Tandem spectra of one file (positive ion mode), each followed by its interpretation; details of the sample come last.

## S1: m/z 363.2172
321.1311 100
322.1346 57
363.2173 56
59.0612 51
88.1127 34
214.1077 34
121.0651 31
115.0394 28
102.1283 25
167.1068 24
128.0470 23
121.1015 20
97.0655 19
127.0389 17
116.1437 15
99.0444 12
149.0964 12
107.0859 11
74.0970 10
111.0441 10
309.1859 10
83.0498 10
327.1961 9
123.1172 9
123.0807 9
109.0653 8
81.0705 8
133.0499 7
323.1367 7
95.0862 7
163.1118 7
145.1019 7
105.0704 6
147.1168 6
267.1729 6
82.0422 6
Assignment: Ion formula probably C21H31O5+. Much of the strong signal is not assigned to this ion. tR 1.8 min.

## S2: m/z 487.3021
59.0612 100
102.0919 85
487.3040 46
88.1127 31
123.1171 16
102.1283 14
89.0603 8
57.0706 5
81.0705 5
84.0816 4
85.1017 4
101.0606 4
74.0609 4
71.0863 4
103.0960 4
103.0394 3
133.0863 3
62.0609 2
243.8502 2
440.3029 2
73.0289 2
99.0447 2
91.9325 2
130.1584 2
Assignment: Small ions: 102.1283 C6H16N+, 89.0603 C4H9O2+, 88.1127 C5H14N+, 59.0612 C2H7N2+, 57.0706 C4H9+. Formula candidates: C24H43N2O8+ 0.09. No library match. tR 1.8 min.

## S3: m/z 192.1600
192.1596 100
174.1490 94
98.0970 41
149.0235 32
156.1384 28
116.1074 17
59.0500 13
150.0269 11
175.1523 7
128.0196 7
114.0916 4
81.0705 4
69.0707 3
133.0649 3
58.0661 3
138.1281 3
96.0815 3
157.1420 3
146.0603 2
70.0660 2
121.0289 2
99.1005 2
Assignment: Tentatively Triisopropanolamine, CC(O)CN(CC(C)O)CC(C)O (C9H21NO3, [M+H]+). Likely class: Organonitrogen compounds. tR 1.8 min.
Ranked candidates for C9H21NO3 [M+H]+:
  Triisopropanolamine, CC(O)CN(CC(C)O)CC(C)O, p=55%
  1-[2-hydroxypropan-2-yl(1-hydroxypropyl)amino]propan-1-ol, CCC(O)N(C(O)CC)C(C)(C)O, p=5%
  none of these, p=40%
Peak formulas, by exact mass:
  m/z 192.1596 precursor
  m/z 174.1490 C9H20NO2+
  m/z 156.1384 C9H18NO+
  m/z 116.1074 C6H14NO+
  m/z 114.0916 C6H12NO+
  m/z 98.0970 C6H12N+
  m/z 81.0705 C6H9+
  m/z 59.0500 C3H7O+

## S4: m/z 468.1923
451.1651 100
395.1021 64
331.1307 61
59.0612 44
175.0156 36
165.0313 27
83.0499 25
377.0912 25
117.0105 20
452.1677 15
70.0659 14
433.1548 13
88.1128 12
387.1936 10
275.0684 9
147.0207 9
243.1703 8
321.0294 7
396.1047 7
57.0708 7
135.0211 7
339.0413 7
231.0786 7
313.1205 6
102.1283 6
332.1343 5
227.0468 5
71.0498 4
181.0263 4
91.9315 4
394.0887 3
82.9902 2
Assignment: Neutral losses: NH3 to 451.1651, H2O + NH3 to 433.1548. Small ions: 102.1283 C6H16N+, 88.1128 C5H14N+, 70.0659 C4H8N+, 59.0612 C2H7N2+, 57.0708 C4H9+. Formula candidates: C20H30N5O6S+ 0.13. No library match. tR 1.8 min.

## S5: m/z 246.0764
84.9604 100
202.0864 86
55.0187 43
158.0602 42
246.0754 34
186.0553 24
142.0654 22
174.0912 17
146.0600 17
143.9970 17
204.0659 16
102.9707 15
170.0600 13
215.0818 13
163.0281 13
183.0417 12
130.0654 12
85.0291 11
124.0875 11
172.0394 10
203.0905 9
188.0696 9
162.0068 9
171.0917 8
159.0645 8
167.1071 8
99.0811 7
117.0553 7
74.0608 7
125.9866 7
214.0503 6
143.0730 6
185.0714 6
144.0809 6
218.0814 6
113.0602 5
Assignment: Ion formula probably C13H12NO4+. tR 1.8 min.
Peak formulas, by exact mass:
  m/z 246.0754 precursor
  m/z 218.0814 C12H12NO3+
  m/z 214.0503 C12H8NO3+
  m/z 204.0659 C11H10NO3+
  m/z 202.0864 C12H12NO2+
  m/z 186.0553 C11H8NO2+
  m/z 174.0912 C11H12NO+
  m/z 172.0394 C10H6NO2+
  m/z 170.0600 C11H8NO+
  m/z 158.0602 C10H8NO+
  m/z 146.0600 C9H8NO+
  m/z 144.0809 C10H10N+
  m/z 142.0654 C10H8N+
  m/z 130.0654 C9H8N+
  m/z 85.0291 C4H5O2+
  m/z 55.0187 C3H3O+

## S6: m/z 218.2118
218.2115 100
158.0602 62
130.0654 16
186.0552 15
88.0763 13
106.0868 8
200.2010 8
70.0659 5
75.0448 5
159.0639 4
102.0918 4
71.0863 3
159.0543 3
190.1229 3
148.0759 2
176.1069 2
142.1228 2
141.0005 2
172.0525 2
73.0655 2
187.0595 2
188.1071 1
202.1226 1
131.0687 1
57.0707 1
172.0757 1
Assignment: Ion formula probably C12H28NO2+. tR 1.8 min.

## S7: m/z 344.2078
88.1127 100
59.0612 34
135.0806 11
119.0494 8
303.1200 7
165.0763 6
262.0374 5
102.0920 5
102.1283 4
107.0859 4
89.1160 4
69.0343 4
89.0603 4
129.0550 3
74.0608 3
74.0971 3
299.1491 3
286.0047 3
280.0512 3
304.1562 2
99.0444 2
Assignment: Small ions: 88.1127 C5H14N+, 59.0612 C2H7N2+. Formula candidates: C18H26N5O2+ 0.23. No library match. tR 1.8 min.

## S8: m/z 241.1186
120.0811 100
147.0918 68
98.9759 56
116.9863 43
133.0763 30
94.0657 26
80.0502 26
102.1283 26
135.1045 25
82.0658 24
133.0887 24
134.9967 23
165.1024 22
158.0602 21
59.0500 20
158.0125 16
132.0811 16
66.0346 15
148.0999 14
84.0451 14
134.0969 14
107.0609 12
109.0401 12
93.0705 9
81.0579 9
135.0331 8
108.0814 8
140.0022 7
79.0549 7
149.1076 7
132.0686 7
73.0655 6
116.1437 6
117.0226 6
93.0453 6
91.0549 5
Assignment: Small ions: 134.0969 C9H12N+, 108.0814 C7H10N+, 102.1283 C6H16N+, 94.0657 C6H8N+, 93.0705 C7H9+, 91.0549 C7H7+, 84.0451 C4H6NO+, 82.0658 C5H8N+, 80.0502 C5H6N+, 79.0549 C6H7+, 66.0346 C4H4N+, 59.0500 C3H7O+. No formula scored well. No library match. tR 1.8 min.

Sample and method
Species: Homo sapiens
MS platform: Q-Exactive
Preparation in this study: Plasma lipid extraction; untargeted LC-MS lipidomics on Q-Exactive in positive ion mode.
Run details: method: positive mode LC-MS, Q-Exactive; clinical group: normal control; material: plasma
Data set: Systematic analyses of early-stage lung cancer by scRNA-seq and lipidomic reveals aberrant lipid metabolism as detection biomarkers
